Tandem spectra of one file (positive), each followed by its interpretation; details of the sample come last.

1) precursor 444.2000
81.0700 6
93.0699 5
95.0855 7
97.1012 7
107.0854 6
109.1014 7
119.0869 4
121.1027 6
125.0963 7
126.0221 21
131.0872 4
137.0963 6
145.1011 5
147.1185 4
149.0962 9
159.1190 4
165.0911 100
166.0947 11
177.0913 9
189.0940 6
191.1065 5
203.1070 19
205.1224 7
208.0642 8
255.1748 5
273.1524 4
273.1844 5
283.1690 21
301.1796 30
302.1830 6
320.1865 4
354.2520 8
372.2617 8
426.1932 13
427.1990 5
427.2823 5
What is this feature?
Small ions: 145.1011 C11H13+, 109.1014 C8H13+, 107.0854 C8H11+, 97.1012 C7H13+, 95.0855 C7H11+, 93.0699 C7H9+, 81.0700 C6H9+. It comes off at 206 s.

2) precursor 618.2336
148.0040 100
337.2516 4
359.2345 5
377.2453 4
395.2557 29
396.2596 8
484.2491 19
485.2530 7
502.2600 21
503.2624 7
520.2709 29 C26H43NNaO6S+
521.2739 9
538.2812 6 C26H45NNaO7S+
Which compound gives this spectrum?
Tentatively 3-Sulfocholyltaurine, CC(CCC(=O)NCCS(=O)(=O)O)C1CCC2C3C(O)CC4CC(OS(=O)(=O)O)CCC4(C)C3CC(O)C12C or a related isomer (C26H45NO10S2, [M+Na]+). Likely class: Steroids and steroid derivatives. It comes off at 206 s.
Chance of each structure for C26H45NO10S2 [M+Na]+: 3-Sulfocholyltaurine, CC(CCC(=O)NCCS(=O)(=O)O)C1CCC2C3C(O)CC4CC(OS(=O)(=O)O)CCC4(C)C3CC(O)C12C 0.14 | CC(CCC(=O)NCCS(=O)(=O)O)C1CCC2C3C(OS(=O)(=O)O)CC4CC(O)CCC4(C)C3CC(O)C12C 0.09 | CC(CCC(=O)NCCS(=O)(=O)O)C1CCC2C3C(OS(=O)(=O)O)C(O)C4CC(O)CCC4(C)C3CCC12C 0.07 | other 0.70

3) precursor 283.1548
55.0550 10 C4H7+
69.0706 6 C5H9+
79.0549 5 C6H7+
81.0707 15 C6H9+
93.0707 11 C7H9+
95.0864 18 C7H11+
105.0709 6 C8H9+
107.0492 32 C7H7O+
107.0856 21 C8H11+
109.1024 11 C8H13+
119.0867 5 C9H11+
121.0659 6 C8H9O+
121.1022 10 C9H13+
133.0650 19 C9H9O+
133.1025 5
143.0866 8 C11H11+
145.1031 12
147.1184 5
151.0390 100 C8H7O3+
152.0443 12
157.1025 10
159.0821 6
161.0984 11
163.0767 6 C10H11O2+
171.0822 6
183.1184 5
193.0862 76 C11H13O3+
194.0922 13
205.0860 92 C12H13O3+
206.0895 19
229.1250 5
237.1673 16
239.1795 22
247.1322 59 C15H19O3+
248.1400 17 C15H20O3+•
267.1776 6
What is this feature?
Likely formula C15H22O5 ([M+H]+, ion C15H23O5+). It comes off at 205 s.

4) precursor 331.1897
81.0700 14 C6H9+
93.0700 11 C7H9+
95.0855 23 C7H11+
107.0856 19 C8H11+
109.1013 25 C8H13+
119.0858 14 C9H11+
121.1013 16 C9H13+
131.0859 14 C10H11+
133.1013 21 C10H13+
145.1014 25 C11H13+
147.0806 25 C10H11O+
147.1170 19 C11H15+
149.0963 14 C10H13O+
157.1013 11 C12H13+
159.1168 17 C12H15+
171.1192 11
175.1119 32 C12H15O+
189.1276 11 C13H17O+
193.1227 15 C12H17O2+
195.1168 11 C15H15+
209.1337 10 C16H17+
211.1483 14 C16H19+
241.1952 21 C18H25+
251.1793 34 C19H23+
253.1947 22 C19H25+
259.2094 18
269.1895 100 C19H25O+
270.1927 25
271.2090 20
287.1682 11
287.2043 41
289.2198 17
297.1844 23
305.2101 20
315.1964 41
317.2104 69
Best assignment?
Tentative composition C20H27O4+. It comes off at 207 s.

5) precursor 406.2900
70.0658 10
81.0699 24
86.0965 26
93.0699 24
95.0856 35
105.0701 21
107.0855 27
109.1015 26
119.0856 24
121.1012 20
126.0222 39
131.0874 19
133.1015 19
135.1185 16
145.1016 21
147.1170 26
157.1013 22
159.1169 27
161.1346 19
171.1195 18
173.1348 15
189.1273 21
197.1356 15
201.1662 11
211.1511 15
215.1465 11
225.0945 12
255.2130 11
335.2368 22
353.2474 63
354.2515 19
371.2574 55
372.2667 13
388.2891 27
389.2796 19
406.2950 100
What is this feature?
Small ions: 159.1169 C12H15+, 157.1013 C12H13+, 147.1170 C11H15+, 145.1016 C11H13+, 133.1015 C10H13+, 121.1012 C9H13+, 119.0856 C9H11+, 109.1015 C8H13+, 107.0855 C8H11+, 105.0701 C8H9+, 95.0856 C7H11+, 93.0699 C7H9+, 86.0965 C5H12N+, 81.0699 C6H9+, 70.0658 C4H8N+. Possible markers: 86.0965 (leucine or isoleucine immonium), 70.0658 (proline immonium). It comes off at 203 s.

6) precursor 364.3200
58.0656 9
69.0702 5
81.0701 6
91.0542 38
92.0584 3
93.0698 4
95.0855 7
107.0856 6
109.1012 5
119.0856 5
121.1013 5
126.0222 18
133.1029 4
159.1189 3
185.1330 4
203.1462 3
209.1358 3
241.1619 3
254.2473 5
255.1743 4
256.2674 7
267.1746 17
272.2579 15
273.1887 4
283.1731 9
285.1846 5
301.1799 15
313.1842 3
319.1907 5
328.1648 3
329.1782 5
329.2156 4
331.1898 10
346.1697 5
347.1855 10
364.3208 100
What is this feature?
Composition C23H42NO2+; not identified further. It comes off at 204 s.

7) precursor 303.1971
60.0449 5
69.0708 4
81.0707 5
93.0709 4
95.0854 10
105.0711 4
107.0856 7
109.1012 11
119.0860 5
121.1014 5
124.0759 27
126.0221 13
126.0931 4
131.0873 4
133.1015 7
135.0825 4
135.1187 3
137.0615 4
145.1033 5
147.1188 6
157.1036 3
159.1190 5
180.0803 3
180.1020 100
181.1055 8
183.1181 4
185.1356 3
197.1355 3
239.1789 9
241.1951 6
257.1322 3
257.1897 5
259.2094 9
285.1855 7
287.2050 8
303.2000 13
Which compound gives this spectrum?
Composition C19H27O3+; not identified further. This scan alone may not settle the call. Much of the strong signal is not assigned to this ion. It comes off at 203 s.

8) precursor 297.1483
81.0700 2 C6H9+
83.0862 1 C6H11+
91.0546 1 C7H7+
93.0699 2 C7H9+
95.0855 2 C7H11+
105.0710 1 C8H9+
107.0856 4 C8H11+
109.1023 1 C8H13+
119.0857 2 C9H11+
121.1013 2 C9H13+
129.0715 1
131.0857 6 C10H11+
133.1016 2 C10H13+
143.0873 1
145.1013 10 C11H13+
146.1065 1
147.1185 1
155.0879 1
157.1010 2 C12H13+
159.1188 1
169.1012 2 C13H13+
171.1192 3
173.1347 1
181.1035 1
183.1196 1
195.1172 3 C15H15+
197.1334 2 C15H17+
209.1331 3 C16H17+
211.1484 3 C16H19+
251.1795 6
252.1871 1
253.1949 5
269.1571 1
269.1915 1
282.1657 1
297.1481 100 precursor
What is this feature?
Tentative composition C19H21O3+. It comes off at 210 s.

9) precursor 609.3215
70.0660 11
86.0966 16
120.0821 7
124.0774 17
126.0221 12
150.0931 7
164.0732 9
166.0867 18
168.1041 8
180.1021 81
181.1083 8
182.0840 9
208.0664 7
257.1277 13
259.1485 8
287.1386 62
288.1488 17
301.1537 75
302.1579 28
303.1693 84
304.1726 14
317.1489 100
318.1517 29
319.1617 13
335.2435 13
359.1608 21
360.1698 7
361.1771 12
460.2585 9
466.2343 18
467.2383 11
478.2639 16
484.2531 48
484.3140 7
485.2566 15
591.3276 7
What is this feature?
Small ions: 120.0821 C8H10N+, 86.0966 C5H12N+, 70.0660 C4H8N+. Possible markers: 86.0966 (leucine or isoleucine immonium). It comes off at 210 s.

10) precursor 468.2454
67.0551 6 C5H7+
81.0700 10 C6H9+
83.0863 5 C6H11+
86.0965 10 C5H12N+
93.0709 8 C7H9+
95.0855 12 C7H11+
99.0816 7 C6H11O+
105.0712 7
107.0868 11 C8H11+
109.1025 10
110.0714 51 C5H8N3+
119.0870 7
121.1013 9 C9H13+
126.0237 20
131.0872 11
133.1015 14 C10H13+
135.1187 6
139.0504 12 C6H7N2O2+
145.1032 8
147.1171 10 C11H15+
151.1135 6
156.0768 44 C6H10N3O2+
157.1032 7
159.1168 8 C12H15+
171.1189 7
180.1025 9 C10H14NO2+
183.1198 6
211.1512 7
285.1848 13 C19H25O2+
301.1588 6 C22H21O+
345.1057 5
345.1443 100 C18H21N2O5+
346.1522 7
369.2507 6
422.2431 14 C25H32N3O3+
468.2487 56 precursor
What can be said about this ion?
Tentative composition C26H34N3O5+. It comes off at 206 s.

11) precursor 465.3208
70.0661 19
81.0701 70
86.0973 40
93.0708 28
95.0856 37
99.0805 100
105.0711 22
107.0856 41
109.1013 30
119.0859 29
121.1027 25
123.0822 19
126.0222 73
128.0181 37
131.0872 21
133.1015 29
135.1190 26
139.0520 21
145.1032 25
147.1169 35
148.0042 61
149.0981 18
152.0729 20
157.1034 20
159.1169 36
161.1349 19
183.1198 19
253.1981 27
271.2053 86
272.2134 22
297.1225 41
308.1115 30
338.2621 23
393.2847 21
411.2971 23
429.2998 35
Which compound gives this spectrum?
Neutral losses: 2 H2O to 429.2998. Small ions: 159.1169 C12H15+, 147.1169 C11H15+, 133.1015 C10H13+, 119.0859 C9H11+, 109.1013 C8H13+, 107.0856 C8H11+, 105.0711 C8H9+, 95.0856 C7H11+, 93.0708 C7H9+, 86.0973 C5H12N+, 81.0701 C6H9+, 70.0661 C4H8N+. Possible markers: 86.0973 (leucine or isoleucine immonium), 70.0661 (proline immonium). It comes off at 205 s.

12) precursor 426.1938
93.0699 3
95.0855 3
97.1013 4 C7H13+
109.1012 5 C8H13+
121.1012 4
125.0963 5 C8H13O+
126.0221 14 C2H8NO3S+
137.0962 3
149.0962 9 C10H13O+
165.0911 100 C10H13O2+
166.0945 10
177.0909 8 C11H13O2+
189.0911 7 C12H13O2+
191.1069 4 C12H15O2+
203.1070 18 C13H15O2+
205.1226 7 C13H17O2+
208.0638 8 C7H14NO4S+
255.1737 4
273.1485 4 C17H21O3+
273.1848 5 C18H25O2+
283.1687 14 C19H23O2+
284.1719 3
301.1791 28 C19H25O3+
302.1828 6
426.1943 14 precursor
What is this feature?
Likely formula C21H31NO6S ([M+H]+, ion C21H32NO6S+). It comes off at 206 s.

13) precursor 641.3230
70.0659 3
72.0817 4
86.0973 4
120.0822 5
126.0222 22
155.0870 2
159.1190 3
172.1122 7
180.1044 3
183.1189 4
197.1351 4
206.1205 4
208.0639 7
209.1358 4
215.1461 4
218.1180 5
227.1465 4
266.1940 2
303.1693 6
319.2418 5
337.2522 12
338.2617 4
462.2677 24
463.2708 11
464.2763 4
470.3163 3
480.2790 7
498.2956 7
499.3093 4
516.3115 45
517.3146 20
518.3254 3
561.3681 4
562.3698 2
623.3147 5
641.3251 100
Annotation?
Neutral losses: H2O to 623.3147. Small ions: 172.1122 C12H14N+, 86.0973 C5H12N+, 72.0817 C4H10N+, 70.0659 C4H8N+. Tentative formulas, best first: C28H54N2O10PS+ (100% of fragment height). It comes off at 209 s.

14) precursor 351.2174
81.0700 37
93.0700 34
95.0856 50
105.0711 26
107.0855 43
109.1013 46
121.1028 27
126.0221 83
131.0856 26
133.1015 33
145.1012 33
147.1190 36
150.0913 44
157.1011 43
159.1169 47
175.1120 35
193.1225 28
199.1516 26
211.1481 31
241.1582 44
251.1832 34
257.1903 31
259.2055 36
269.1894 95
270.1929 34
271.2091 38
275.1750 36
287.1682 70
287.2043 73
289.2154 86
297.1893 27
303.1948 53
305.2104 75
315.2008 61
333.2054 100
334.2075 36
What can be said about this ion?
Neutral losses: H2O to 333.2054, CH2O2 to 305.2104. Small ions: 159.1169 C12H15+, 157.1011 C12H13+, 145.1012 C11H13+, 133.1015 C10H13+, 131.0856 C10H11+, 109.1013 C8H13+, 107.0855 C8H11+, 105.0711 C8H9+, 95.0856 C7H11+, 93.0700 C7H9+, 81.0700 C6H9+. Tentative formulas, best first: C21H27N4O+ (66% of fragment height). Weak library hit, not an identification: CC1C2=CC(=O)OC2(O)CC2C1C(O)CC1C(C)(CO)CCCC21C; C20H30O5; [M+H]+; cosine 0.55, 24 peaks. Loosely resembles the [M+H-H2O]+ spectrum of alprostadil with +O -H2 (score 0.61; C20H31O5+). It comes off at 208 s.

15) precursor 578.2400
81.0708 9 C6H9+
86.0965 15 C5H12N+
89.0599 17 C4H9O2+
93.0709 9 C7H9+
95.0865 8 C7H11+
107.0856 12 C8H11+
109.1025 8
119.0857 11 C9H11+
121.1027 8
126.0221 84 C2H8NO3S+
133.0876 10 C9H11N+•
133.1032 8
145.1032 8
147.1170 10 C11H15+
159.1173 15 C12H15+
171.1191 8 C10H19S+
185.1329 10 C14H17+
199.1486 17 C15H19+
208.0638 24 C7H14NO4S+
209.1328 17 C16H17+
211.1495 11 C16H19+
213.1641 15 C16H21+
225.1634 9 C17H21+
227.1428 22 C16H19O+
227.1829 11 C14H27S+
241.1624 8 C14H25OS+
241.1988 9 C15H29S+
319.2416 37 C24H31+
320.2500 8
337.2521 68 C24H33O+
338.2551 18
452.3161 18
453.3218 9
462.2674 100
463.2707 32
464.2666 9
Which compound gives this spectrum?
Tentatively 3-Sulfocholyltaurine, CC(CCC(=O)NCCS(=O)(=O)O)C1CCC2C3C(O)CC4CC(OS(=O)(=O)O)CCC4(C)C3CC(O)C12C or a related isomer (C26H45NO10S2, [M+H-H2O]+). Likely class: Steroids and steroid derivatives. It comes off at 208 s.
Chance of each structure: 3-Sulfocholyltaurine, CC(CCC(=O)NCCS(=O)(=O)O)C1CCC2C3C(O)CC4CC(OS(=O)(=O)O)CCC4(C)C3CC(O)C12C as [M+H-H2O]+ 0.20 | CC(CCC(=O)NCCS(=O)(=O)O)C1CCC2C3C(OS(=O)(=O)O)CC4CC(O)CCC4(C)C3CC(O)C12C as [M+H-H2O]+ 0.07 | CC(CCC(=O)NCCS(=O)(=O)O)C1CCC2C3C(O)C=C4CC(OS(=O)(=O)O)CCC4(C)C3CCC12C as [M+H]+ 0.06 | other 0.67

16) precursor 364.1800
67.0545 8 C5H7+
79.0551 7 C6H7+
81.0700 13 C6H9+
91.0542 20 C7H7+
93.0699 17 C7H9+
95.0855 18 C7H11+
105.0700 7 C8H9+
107.0868 14 C8H11+
109.1012 12 C8H13+
111.0441 7 C6H7O2+
119.0857 24 C9H11+
121.1013 12 C9H13+
123.0804 12 C8H11O+
126.0221 100 C2H8NO3S+
133.1031 7
137.0963 12 C9H13O+
147.1171 6 C11H15+
161.1327 9 C12H17+
175.1482 23 C13H19+
185.1327 18 C14H17+
193.1589 8 C13H21O+
201.0916 7 C13H13O2+
203.1431 26 C14H19O+
211.1117 10 C15H15O+
221.1535 48 C14H21O2+
222.1569 9
267.1737 56
283.1735 7
285.1841 17
301.1787 10
313.1792 11
328.1578 17 C16H26NO4S+
329.1780 11
331.1899 31
346.1683 32 C16H28NO5S+
347.1790 12
What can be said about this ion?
A weak lead: FA 14:2;O2 amide of taurine, C16H29NO6S, [M+H]+. It comes off at 207 s.

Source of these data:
Organism or sample type: Mus musculus
MS platform: Q Exactive
Material: feces
Time: age 10.5 weeks
Treatment: air (control)
Genotype: Ldlr knockout
Health: healthy
Medium: high-fat diet
Method: RPLC positive mode Q Exactive
Dataset: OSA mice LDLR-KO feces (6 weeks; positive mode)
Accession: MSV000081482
